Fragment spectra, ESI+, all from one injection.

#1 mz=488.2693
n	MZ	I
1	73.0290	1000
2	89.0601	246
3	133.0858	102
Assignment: Low-mass fragments fit 89.0601 C4H9O2+, 73.0290 C3H5O2+. No formula scored well. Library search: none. Eluted at 10.9 min.

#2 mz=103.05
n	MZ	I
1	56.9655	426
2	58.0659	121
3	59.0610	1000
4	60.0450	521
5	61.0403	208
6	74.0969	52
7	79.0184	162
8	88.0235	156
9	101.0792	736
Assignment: Low-mass fragments fit 60.0450 C2H6NO+, 59.0610 C2H7N2+. No formula scored well. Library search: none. Eluted at 11.1 min.

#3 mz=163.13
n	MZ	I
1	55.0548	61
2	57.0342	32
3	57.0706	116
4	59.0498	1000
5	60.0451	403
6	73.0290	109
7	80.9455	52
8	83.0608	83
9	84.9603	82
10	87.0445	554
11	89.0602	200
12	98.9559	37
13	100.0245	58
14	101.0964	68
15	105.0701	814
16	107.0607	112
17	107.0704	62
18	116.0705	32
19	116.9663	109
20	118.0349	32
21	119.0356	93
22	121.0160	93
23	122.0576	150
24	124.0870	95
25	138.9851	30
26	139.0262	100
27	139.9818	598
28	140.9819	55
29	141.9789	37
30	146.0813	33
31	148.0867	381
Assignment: No formula scored well. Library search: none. Eluted at 11.3 min.

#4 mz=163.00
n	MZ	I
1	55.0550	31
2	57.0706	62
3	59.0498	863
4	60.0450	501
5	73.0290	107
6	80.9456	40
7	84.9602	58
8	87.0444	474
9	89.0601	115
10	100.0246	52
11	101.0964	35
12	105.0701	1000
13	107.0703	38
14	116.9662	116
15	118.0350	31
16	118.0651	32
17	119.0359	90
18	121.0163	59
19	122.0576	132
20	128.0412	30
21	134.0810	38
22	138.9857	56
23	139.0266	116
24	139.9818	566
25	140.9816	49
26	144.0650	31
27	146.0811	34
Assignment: No formula scored well. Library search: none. Eluted at 11.3 min.

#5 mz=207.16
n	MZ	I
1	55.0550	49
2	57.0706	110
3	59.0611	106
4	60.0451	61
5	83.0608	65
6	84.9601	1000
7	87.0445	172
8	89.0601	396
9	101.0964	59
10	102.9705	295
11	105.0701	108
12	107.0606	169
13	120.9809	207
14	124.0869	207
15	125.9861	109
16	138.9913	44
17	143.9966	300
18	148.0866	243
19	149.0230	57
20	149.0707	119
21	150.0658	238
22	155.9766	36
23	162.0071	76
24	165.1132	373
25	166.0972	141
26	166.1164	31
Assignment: Low-mass fragments fit 124.0869 C6H10N3+, 107.0606 C6H7N2+, 101.0964 C6H13O+, 89.0601 C4H9O2+, 83.0608 C4H7N2+, 59.0611 C2H7N2+, 57.0706 C4H9+. No formula scored well. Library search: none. Eluted at 11.4 min.

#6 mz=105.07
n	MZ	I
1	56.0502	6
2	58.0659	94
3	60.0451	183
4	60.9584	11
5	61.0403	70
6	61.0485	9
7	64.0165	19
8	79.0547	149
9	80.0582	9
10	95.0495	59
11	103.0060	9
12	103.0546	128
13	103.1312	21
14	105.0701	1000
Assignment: Low-mass fragments fit 103.0546 C8H7+, 79.0547 C6H7+. No formula scored well. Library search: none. Eluted at 11.4 min.

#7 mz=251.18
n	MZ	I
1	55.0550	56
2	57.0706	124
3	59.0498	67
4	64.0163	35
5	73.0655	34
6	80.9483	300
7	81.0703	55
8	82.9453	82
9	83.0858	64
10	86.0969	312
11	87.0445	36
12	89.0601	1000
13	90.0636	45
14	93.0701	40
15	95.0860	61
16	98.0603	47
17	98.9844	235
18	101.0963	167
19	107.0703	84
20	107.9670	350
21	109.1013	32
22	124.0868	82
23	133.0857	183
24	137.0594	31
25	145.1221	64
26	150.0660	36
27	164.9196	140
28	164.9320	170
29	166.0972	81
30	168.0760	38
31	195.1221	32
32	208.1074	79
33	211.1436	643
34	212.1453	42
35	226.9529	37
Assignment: Low-mass fragments fit 101.0963 C6H13O+, 95.0860 C7H11+, 89.0601 C4H9O2+, 86.0969 C5H12N+, 81.0703 C6H9+, 59.0498 C3H7O+, 57.0706 C4H9+. No formula scored well. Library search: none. Eluted at 11.6 min.

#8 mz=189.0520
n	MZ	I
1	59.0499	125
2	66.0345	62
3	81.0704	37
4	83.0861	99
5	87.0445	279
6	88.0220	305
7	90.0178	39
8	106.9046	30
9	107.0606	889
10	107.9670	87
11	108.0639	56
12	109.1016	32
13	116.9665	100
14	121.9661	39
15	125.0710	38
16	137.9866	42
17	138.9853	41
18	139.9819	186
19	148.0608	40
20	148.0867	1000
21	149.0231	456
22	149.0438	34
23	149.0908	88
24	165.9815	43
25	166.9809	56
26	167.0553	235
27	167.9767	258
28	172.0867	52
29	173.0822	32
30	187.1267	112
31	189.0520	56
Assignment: Low-mass fragments fit 87.0445 C4H7O2+, 59.0499 C3H7O+. No formula scored well. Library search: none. Eluted at 11.9 min.

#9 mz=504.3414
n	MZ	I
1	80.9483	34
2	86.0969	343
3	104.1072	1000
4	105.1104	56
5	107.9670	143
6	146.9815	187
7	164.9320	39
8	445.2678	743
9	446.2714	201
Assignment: Low-mass fragments fit 104.1072 C5H14NO+, 86.0969 C5H12N+. No formula scored well. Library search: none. Eluted at 11.9 min.

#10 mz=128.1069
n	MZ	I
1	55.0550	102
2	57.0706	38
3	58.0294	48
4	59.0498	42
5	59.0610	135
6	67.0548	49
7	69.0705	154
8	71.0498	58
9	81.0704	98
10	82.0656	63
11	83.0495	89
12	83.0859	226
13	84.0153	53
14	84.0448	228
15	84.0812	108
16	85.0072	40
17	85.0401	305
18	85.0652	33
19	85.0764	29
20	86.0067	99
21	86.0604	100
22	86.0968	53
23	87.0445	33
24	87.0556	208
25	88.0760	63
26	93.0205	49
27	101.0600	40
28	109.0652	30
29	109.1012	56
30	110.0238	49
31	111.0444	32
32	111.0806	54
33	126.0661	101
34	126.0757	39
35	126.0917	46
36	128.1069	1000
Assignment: Low-mass fragments fit 126.0917 C7H12NO+, 111.0806 C7H11O+, 88.0760 C4H10NO+, 86.0968 C5H12N+, 86.0604 C4H8NO+, 85.0764 C4H9N2+, 85.0652 C5H9O+, 84.0812 C5H10N+, 84.0448 C4H6NO+, 83.0859 C6H11+, 83.0495 C5H7O+, 82.0656 C5H8N+, 81.0704 C6H9+, 71.0498 C4H7O+, 69.0705 C5H9+, 67.0548 C5H7+, 59.0610 C2H7N2+, 59.0498 C3H7O+, 58.0294 C2H4NO+, 57.0706 C4H9+, 55.0550 C4H7+. No formula scored well. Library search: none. Eluted at 12.0 min.

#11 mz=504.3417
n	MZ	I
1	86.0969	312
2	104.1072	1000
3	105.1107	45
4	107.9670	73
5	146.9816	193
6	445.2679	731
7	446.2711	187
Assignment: Low-mass fragments fit 104.1072 C5H14NO+, 86.0969 C5H12N+. No formula scored well. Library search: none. Eluted at 12.3 min.

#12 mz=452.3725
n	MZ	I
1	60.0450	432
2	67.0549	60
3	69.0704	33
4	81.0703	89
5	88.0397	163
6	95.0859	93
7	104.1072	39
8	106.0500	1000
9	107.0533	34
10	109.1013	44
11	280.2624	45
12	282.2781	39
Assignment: Low-mass fragments fit 106.0500 C3H8NO3+, 95.0859 C7H11+, 88.0397 C3H6NO2+, 81.0703 C6H9+, 67.0549 C5H7+, 60.0450 C2H6NO+. No formula scored well. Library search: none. Eluted at 12.8 min.

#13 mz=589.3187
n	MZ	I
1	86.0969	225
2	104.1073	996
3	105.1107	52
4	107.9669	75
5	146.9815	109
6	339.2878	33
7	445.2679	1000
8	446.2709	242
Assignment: Low-mass fragments fit 104.1073 C5H14NO+, 86.0969 C5H12N+. No formula scored well. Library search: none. Eluted at 12.9 min.

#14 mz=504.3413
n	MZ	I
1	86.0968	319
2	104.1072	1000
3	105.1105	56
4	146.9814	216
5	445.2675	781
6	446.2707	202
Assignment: Low-mass fragments fit 104.1072 C5H14NO+, 86.0968 C5H12N+. No formula scored well. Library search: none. Eluted at 13.1 min.

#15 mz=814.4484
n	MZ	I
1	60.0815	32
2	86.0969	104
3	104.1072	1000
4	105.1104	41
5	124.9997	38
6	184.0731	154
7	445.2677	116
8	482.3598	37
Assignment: Low-mass fragments fit 104.1072 C5H14NO+, 86.0969 C5H12N+. No formula scored well. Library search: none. Eluted at 13.1 min.

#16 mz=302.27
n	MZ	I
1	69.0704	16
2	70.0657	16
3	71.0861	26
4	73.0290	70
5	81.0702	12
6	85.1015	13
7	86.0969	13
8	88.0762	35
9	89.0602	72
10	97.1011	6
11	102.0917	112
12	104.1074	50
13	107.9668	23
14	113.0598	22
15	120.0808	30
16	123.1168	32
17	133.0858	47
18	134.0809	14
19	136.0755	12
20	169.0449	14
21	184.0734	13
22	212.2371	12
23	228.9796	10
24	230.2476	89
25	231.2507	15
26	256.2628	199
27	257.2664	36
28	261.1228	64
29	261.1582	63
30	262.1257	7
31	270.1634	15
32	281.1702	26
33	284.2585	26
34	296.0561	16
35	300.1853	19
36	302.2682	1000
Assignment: Low-mass fragments fit 134.0809 C5H12NO3+, 104.1074 C5H14NO+, 102.0917 C5H12NO+, 89.0602 C4H9O2+, 88.0762 C4H10NO+, 86.0969 C5H12N+, 85.1015 C6H13+, 81.0702 C6H9+, 73.0290 C3H5O2+, 71.0861 C5H11+, 70.0657 C4H8N+, 69.0704 C5H9+. No formula scored well. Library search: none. Eluted at 13.3 min.

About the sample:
Organism or sample type: Nostoc punctiforme
Acquired on: Q Exactive
Preparation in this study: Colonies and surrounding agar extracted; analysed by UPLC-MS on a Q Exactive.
This injection: extract: colony and surrounding agar; genotype: wild type; medium: BG110 agar (no nitrogen); strain: ATCC 29133 (PCC 73102)
Title: Nostoc punctiforme ATCC 29133
Accession: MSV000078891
